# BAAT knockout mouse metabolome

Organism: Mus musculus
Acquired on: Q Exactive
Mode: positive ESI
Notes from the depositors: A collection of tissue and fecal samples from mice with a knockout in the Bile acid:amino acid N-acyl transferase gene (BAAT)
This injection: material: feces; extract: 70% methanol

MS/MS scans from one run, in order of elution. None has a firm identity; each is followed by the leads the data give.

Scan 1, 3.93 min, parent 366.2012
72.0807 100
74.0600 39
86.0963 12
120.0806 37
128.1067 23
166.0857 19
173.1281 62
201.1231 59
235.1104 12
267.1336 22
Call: Tentatively Thr-Val-Phe, CC(C)C(NC(=O)C(N)C(C)O)C(=O)NC(Cc1ccccc1)C(=O)O or a related isomer (C18H27N3O5, [M+H]+). Likely class: Polypeptides. Estimated probability 0.53.
Annotated peaks: 72.0807 C4H10N+ | 74.0600 C3H8NO+ | 86.0963 C5H12N+ | 120.0806 C8H10N+ | 128.1067 C7H14NO+ | 166.0857 C9H12NO2+ | 173.1281 C8H17N2O2+ | 201.1231 C9H17N2O3+ | 267.1336 C13H19N2O4+
Possible structures for C18H27N3O5 [M+H]+ (probability): Val-Thr-Phe, CC(C)C(N)C(=O)NC(C(=O)NC(Cc1ccccc1)C(=O)O)C(C)O, p=0.26 | Thr-Val-Phe, CC(C)C(NC(=O)C(N)C(C)O)C(=O)NC(Cc1ccccc1)C(=O)O, p=0.08 | other, p=0.66

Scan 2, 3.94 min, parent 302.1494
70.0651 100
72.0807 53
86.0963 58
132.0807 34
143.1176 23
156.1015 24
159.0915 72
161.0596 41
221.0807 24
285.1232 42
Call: [M+H]+ of C16H19N3O3; probably trp-pro, NC(Cc1c[nH]c2ccccc12)C(=O)N1CCCC1C(=O)O or a near isomer. Likely class: Carboxylic acids and derivatives. Estimated probability 0.77.
Annotated peaks: 70.0651 C4H8N+ | 72.0807 C4H10N+ | 86.0963 C5H12N+ | 132.0807 C9H10N+ | 143.1176 C7H15N2O+ | 156.1015 C8H14NO2+ | 159.0915 C10H11N2+ | 161.0596 C10H9O2+ | 285.1232 C16H17N2O3+
Possible structures for C16H19N3O3 [M+H]+ (probability): trp-pro, NC(Cc1c[nH]c2ccccc12)C(=O)N1CCCC1C(=O)O, p=0.77 | other, p=0.23

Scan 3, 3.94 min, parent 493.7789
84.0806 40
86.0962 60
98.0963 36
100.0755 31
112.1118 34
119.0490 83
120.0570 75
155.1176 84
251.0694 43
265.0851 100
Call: Low-mass fragments fit 155.1176 C8H15N2O+, 112.1118 C7H14N+, 100.0755 C5H10NO+, 98.0963 C6H12N+, 86.0962 C5H12N+, 84.0806 C5H10N+. Commonly read as 86.0962 (leucine or isoleucine immonium), 84.0806 (lysine or pipecolate immonium), though other structures fit. No confident formula. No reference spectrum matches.
